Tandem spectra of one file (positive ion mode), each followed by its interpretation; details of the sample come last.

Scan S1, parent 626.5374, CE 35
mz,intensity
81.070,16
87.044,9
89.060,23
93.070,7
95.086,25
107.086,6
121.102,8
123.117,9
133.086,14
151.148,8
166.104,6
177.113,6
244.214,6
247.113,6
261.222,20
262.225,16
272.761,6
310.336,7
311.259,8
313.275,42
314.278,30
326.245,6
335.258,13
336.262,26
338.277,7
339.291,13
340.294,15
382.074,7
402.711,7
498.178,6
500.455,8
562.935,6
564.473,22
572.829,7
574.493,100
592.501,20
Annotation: Composition C37H72NO6+; not identified further. A better scan would help confirm this. RT = 330 s

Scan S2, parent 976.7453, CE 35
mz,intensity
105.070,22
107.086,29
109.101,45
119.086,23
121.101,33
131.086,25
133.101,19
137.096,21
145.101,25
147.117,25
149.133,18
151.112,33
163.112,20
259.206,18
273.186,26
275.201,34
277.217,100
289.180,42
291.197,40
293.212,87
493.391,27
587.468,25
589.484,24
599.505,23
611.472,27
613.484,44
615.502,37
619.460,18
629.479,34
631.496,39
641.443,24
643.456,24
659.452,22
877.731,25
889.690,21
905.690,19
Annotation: Fragments with one fitting formula: 163.112 C11H15O+, 151.112 C10H15O+, 149.133 C11H17+, 147.117 C11H15+, 145.101 C11H13+, 137.096 C9H13O+, 133.101 C10H13+, 131.086 C10H11+, 119.086 C9H11+, 109.101 C8H13+, 107.086 C8H11+, 105.070 C8H9+. RT = 330 s

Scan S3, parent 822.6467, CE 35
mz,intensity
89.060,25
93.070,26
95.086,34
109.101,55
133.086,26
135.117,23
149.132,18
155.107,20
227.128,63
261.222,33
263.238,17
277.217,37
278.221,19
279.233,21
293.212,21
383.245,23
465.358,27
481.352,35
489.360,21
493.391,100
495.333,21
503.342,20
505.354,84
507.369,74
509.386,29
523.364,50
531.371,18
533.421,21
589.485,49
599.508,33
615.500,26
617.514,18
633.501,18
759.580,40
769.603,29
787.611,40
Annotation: Losses from the precursor: H2O + NH3 to 787.611. Fragments with one fitting formula: 155.107 C9H15O2+, 149.132 C11H17+, 133.086 C6H13O3+, 109.101 C8H13+, 95.086 C7H11+, 93.070 C7H9+, 89.060 C4H9O2+. RT = 330 s

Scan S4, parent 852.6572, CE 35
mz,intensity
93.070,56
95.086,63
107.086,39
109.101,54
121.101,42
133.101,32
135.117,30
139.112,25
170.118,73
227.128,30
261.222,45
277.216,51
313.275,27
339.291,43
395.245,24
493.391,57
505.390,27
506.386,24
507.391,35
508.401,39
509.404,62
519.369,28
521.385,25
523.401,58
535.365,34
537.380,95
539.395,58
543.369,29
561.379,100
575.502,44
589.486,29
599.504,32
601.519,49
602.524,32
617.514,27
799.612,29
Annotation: Best ion formula, uncertain: C49H90NO10+. RT = 331 s.
Annotated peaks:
- 799.612 C49H83O8+
- 617.514 C39H69O5+
- 601.519 C39H69O4+
- 599.504 C39H67O4+
- 589.486 C37H65O5+
- 575.502 C37H67O4+
- 539.395 C31H55O7+
- 537.380 C31H53O7+
- 535.365 C31H51O7+
- 523.401 C31H55O6+
- 521.385 C31H53O6+
- 519.369 C31H51O6+
- 509.404 C27H57O8+
- 508.401 C30H54NO5+
- 507.391 C27H55O8+
- 506.386 C30H52NO5+
- 505.390 C31H53O5+
- 493.391 C30H53O5+
- 395.245 C25H33NO3+•
- 339.291 C21H39O3+
- 313.275 C19H37O3+
- 277.216 C18H29O2+
- 261.222 C18H29O+
- 227.128 C12H19O4+
- 170.118 C9H16NO2+
- 139.112 C9H15O+
- 133.101 C10H13+
- 109.101 C8H13+
- 107.086 C8H11+
- 95.086 C7H11+
- 93.070 C7H9+

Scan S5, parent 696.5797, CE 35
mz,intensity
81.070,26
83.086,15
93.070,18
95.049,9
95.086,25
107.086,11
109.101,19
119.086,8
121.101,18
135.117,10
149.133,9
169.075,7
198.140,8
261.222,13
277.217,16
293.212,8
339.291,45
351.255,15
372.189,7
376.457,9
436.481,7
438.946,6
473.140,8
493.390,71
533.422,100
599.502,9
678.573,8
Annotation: Best ion formula, uncertain: C41H78NO7+. RT = 331 s.
Annotated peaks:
- 599.502 C39H67O4+
- 493.390 C30H53O5+
- 351.255 C24H33NO+•
- 339.291 C21H39O3+
- 293.212 C18H29O3+
- 277.217 C18H29O2+
- 261.222 C18H29O+
- 149.133 C11H17+
- 119.086 C9H11+
- 109.101 C8H13+
- 107.086 C8H11+
- 95.086 C7H11+
- 95.049 C6H7O+
- 93.070 C7H9+
- 83.086 C6H11+
- 81.070 C6H9+

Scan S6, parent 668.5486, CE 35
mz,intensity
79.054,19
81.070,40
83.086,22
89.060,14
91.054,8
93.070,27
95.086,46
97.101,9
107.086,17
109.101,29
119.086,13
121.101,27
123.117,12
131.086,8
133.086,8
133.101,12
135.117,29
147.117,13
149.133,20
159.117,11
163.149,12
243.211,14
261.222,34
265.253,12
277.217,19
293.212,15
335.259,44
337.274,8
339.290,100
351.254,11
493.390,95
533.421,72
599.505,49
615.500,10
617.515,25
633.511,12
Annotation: Best ion formula, uncertain: C39H74NO7+. RT = 331 s.
Annotated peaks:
- 633.511 C39H69O6+
- 615.500 C39H67O5+
- 493.390 C30H53O5+
- 351.254 C21H35O4+
- 339.290 C21H39O3+
- 337.274 C21H37O3+
- 335.259 C21H35O3+
- 293.212 C18H29O3+
- 277.217 C18H29O2+
- 265.253 C18H33O+
- 261.222 C18H29O+
- 243.211 C18H27+
- 163.149 C12H19+
- 159.117 C12H15+
- 149.133 C11H17+
- 147.117 C11H15+
- 133.101 C10H13+
- 131.086 C10H11+
- 123.117 C9H15+
- 119.086 C9H11+
- 109.101 C8H13+
- 107.086 C8H11+
- 97.101 C7H13+
- 95.086 C7H11+
- 93.070 C7H9+
- 91.054 C7H7+
- 83.086 C6H11+
- 81.070 C6H9+
- 79.054 C6H7+

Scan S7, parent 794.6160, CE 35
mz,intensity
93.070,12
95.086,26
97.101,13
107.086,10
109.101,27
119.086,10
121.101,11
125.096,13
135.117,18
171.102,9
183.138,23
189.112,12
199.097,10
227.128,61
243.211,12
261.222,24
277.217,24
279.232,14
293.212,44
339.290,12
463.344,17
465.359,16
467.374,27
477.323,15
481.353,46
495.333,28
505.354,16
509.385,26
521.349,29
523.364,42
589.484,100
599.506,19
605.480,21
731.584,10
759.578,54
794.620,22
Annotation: Losses from the precursor: H2O + NH3 to 759.578. Fragments with one fitting formula: 171.102 C9H15O3+, 125.096 C8H13O+, 119.086 C9H11+, 109.101 C8H13+, 107.086 C8H11+, 97.101 C7H13+, 95.086 C7H11+, 93.070 C7H9+. RT = 331 s

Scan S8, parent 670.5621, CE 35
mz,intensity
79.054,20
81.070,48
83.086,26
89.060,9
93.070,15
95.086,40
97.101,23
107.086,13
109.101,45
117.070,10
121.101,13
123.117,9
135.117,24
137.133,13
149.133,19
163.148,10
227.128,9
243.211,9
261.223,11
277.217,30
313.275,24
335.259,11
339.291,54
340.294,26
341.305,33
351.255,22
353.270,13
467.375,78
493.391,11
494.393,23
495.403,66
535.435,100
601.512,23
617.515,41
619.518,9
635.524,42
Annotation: Best ion formula, uncertain: C39H76NO7+. A better scan would help confirm this. RT = 332 s.
Annotated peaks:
- 635.524 C39H71O6+
- 617.515 C39H69O5+
- 467.375 C28H51O5+
- 353.270 C21H37O4+
- 351.255 C21H35O4+
- 341.305 C21H41O3+
- 339.291 C21H39O3+
- 335.259 C21H35O3+
- 313.275 C19H37O3+
- 277.217 C18H29O2+
- 261.223 C18H29O+
- 243.211 C18H27+
- 227.128 C12H19O4+
- 163.148 C12H19+
- 149.133 C11H17+
- 137.133 C10H17+
- 123.117 C9H15+
- 117.070 C9H9+
- 109.101 C8H13+
- 107.086 C8H11+
- 97.101 C7H13+
- 95.086 C7H11+
- 93.070 C7H9+
- 83.086 C6H11+
- 81.070 C6H9+
- 79.054 C6H7+

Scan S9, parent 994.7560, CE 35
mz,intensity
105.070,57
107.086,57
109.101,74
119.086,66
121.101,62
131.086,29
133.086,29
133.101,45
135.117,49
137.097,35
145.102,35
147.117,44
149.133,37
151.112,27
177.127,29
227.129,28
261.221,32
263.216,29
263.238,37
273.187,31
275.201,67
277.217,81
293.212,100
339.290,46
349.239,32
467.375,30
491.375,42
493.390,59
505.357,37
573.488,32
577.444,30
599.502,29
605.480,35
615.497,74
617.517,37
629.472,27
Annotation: Fragments with one fitting formula: 151.112 C10H15O+, 149.133 C11H17+, 147.117 C11H15+, 145.102 C11H13+, 137.097 C9H13O+, 133.101 C10H13+, 133.086 C6H13O3+, 131.086 C10H11+, 119.086 C9H11+, 109.101 C8H13+, 107.086 C8H11+, 105.070 C8H9+. RT = 332 s

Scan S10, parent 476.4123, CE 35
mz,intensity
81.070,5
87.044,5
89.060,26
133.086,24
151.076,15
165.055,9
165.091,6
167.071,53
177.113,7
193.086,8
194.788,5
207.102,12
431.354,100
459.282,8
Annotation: Losses from the precursor: C2H7N to 431.354. Fragments with one fitting formula: 133.086 C6H13O3+, 89.060 C4H9O2+, 87.044 C4H7O2+. The spectrum may be mixed. RT = 332 s

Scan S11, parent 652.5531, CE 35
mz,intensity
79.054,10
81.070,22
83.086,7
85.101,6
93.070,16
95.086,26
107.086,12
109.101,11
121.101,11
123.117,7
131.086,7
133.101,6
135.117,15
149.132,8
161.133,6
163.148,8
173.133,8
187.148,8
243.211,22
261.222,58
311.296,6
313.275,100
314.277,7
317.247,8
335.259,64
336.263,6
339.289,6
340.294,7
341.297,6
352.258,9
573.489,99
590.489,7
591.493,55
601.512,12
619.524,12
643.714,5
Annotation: Best ion formula, uncertain: C39H74NO6+. RT = 332 s.
Annotated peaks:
- 573.489 C37H65O4+
- 339.289 C21H39O3+
- 335.259 C21H35O3+
- 317.247 C21H33O2+
- 313.275 C19H37O3+
- 311.296 C20H39O2+
- 261.222 C18H29O+
- 243.211 C18H27+
- 187.148 C14H19+
- 173.133 C13H17+
- 163.148 C12H19+
- 161.133 C12H17+
- 149.132 C11H17+
- 133.101 C10H13+
- 131.086 C10H11+
- 123.117 C9H15+
- 109.101 C8H13+
- 107.086 C8H11+
- 95.086 C7H11+
- 93.070 C7H9+
- 85.101 C6H13+
- 83.086 C6H11+
- 81.070 C6H9+
- 79.054 C6H7+

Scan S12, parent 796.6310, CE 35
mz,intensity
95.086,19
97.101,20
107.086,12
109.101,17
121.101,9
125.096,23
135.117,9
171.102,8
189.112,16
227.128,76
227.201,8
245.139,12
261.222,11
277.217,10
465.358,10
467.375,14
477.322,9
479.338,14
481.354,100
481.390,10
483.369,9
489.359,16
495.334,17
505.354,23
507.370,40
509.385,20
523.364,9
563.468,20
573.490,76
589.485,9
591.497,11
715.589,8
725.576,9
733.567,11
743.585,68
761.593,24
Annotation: Best ion formula, uncertain: C46H86NO9+. RT = 332 s.
Annotated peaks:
- 761.593 C46H81O8+
- 743.585 C46H79O7+
- 715.589 C45H79O6+
- 591.497 C37H67O5+
- 589.485 C37H65O5+
- 573.490 C37H65O4+
- 563.468 C35H63O5+
- 523.364 C30H51O7+
- 509.385 C30H53O6+
- 507.370 C30H51O6+
- 495.334 C28H47O7+
- 483.369 C28H51O6+
- 481.390 C29H53O5+
- 481.354 C28H49O6+
- 479.338 C28H47O6+
- 467.375 C28H51O5+
- 465.358 C28H49O5+
- 277.217 C18H29O2+
- 261.222 C18H29O+
- 245.139 C12H21O5+
- 227.201 C14H27O2+
- 227.128 C12H19O4+
- 189.112 C9H17O4+
- 171.102 C9H15O3+
- 125.096 C8H13O+
- 109.101 C8H13+
- 107.086 C8H11+
- 97.101 C7H13+
- 95.086 C7H11+

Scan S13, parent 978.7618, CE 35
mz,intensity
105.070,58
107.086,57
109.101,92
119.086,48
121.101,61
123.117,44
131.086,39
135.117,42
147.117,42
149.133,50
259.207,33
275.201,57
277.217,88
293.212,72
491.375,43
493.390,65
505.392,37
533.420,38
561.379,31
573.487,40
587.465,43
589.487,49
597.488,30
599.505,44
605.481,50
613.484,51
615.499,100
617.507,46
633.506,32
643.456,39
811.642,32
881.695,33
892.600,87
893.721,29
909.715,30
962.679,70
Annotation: Fragments with one fitting formula: 149.133 C11H17+, 147.117 C11H15+, 131.086 C10H11+, 123.117 C9H15+, 119.086 C9H11+, 109.101 C8H13+, 107.086 C8H11+, 105.070 C8H9+. RT = 333 s

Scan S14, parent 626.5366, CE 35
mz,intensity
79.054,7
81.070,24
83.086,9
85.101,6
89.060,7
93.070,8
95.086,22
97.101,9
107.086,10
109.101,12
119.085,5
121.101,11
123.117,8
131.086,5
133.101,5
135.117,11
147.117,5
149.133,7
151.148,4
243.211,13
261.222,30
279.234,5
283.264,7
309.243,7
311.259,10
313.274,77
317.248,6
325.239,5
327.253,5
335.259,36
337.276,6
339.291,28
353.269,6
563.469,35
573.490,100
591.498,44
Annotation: C37H72NO6+; most likely C37H68O6 as [M+NH4]+. No structure assigned. RT = 333 s.
Annotated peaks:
- 591.498 C37H67O5+
- 573.490 C37H65O4+
- 563.469 C35H63O5+
- 353.269 C21H37O4+
- 339.291 C21H39O3+
- 335.259 C21H35O3+
- 327.253 C19H35O4+
- 325.239 C19H33O4+
- 317.248 C21H33O2+
- 313.274 C19H37O3+
- 311.259 C19H35O3+
- 309.243 C19H33O3+
- 283.264 C18H35O2+
- 261.222 C18H29O+
- 243.211 C18H27+
- 151.148 C11H19+
- 149.133 C11H17+
- 147.117 C11H15+
- 133.101 C10H13+
- 131.086 C10H11+
- 123.117 C9H15+
- 119.085 C9H11+
- 109.101 C8H13+
- 107.086 C8H11+
- 97.101 C7H13+
- 95.086 C7H11+
- 93.070 C7H9+
- 85.101 C6H13+
- 83.086 C6H11+
- 81.070 C6H9+
- 79.054 C6H7+

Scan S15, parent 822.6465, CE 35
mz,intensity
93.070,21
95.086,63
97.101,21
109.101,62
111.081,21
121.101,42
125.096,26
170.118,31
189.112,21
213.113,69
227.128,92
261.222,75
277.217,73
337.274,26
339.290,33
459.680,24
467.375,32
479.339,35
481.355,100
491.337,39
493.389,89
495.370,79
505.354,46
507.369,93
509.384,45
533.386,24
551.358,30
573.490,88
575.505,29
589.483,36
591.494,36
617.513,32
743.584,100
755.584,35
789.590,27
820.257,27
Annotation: Fragments with one fitting formula: 170.118 C9H16NO2+, 125.096 C8H13O+, 111.081 C7H11O+, 109.101 C8H13+, 97.101 C7H13+, 95.086 C7H11+, 93.070 C7H9+. RT = 333 s

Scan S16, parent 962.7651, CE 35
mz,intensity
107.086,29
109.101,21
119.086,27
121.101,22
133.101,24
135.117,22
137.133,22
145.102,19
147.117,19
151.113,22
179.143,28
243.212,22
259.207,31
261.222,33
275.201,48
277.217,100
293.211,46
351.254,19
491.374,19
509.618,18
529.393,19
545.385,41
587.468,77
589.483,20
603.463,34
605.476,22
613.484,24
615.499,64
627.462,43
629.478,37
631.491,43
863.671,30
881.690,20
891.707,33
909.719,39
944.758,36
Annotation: Fragments with one fitting formula: 147.117 C11H15+, 145.102 C11H13+, 137.133 C10H17+, 133.101 C10H13+, 119.086 C9H11+, 109.101 C8H13+, 107.086 C8H11+. RT = 333 s

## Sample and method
Organism: Homo sapiens
Instrument: Obitrap ID-X Tribrid
Sample: method: reversed-phase C18, positive ESI, lipidomics; clinical group: deceased body donor; decomposition stage: Fresh; time: 2-10 days (fresh, pre-placement); material: tibial bone
Dataset: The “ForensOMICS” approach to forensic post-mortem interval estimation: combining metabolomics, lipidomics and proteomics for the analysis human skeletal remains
